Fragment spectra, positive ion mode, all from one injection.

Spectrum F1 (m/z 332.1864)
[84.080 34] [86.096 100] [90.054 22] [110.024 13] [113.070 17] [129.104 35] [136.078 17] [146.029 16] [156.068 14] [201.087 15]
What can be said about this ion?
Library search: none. No confident formula. By mass alone: 110.024 C5H4NO2+, 90.054 C3H8NO2+, 86.096 C5H12N+, 84.080 C5H10N+. Retention time: 91 s.

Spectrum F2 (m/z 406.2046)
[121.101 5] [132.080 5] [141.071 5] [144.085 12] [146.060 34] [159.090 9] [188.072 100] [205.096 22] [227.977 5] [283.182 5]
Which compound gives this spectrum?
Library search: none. No confident formula. By mass alone: 132.080 C9H10N+, 121.101 C9H13+. Retention time: 128 s.

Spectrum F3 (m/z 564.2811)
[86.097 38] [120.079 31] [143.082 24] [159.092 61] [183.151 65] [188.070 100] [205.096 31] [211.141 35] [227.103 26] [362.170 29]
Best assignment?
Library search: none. No confident formula. By mass alone: 143.082 C6H11N2O2+, 86.097 C5H12N+. Retention time: 165 s.

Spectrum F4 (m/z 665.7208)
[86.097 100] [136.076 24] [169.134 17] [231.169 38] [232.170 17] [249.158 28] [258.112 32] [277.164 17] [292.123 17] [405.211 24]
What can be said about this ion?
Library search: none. No confident formula. By mass alone: 169.134 C9H17N2O+, 136.076 C8H10NO+, 86.097 C5H12N+. Retention time: 207 s.

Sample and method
Source given for the study: multiple bacteria species
Mass spectrometer: maXis
Time: 72 h anaerobic incubation
Extract: methanol
Strain: Phascolarctobacterium sp. 3_1_syn4
Medium: fecal culture medium with bile salts
Method: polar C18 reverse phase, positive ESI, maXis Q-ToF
Material: bacterial culture
Title: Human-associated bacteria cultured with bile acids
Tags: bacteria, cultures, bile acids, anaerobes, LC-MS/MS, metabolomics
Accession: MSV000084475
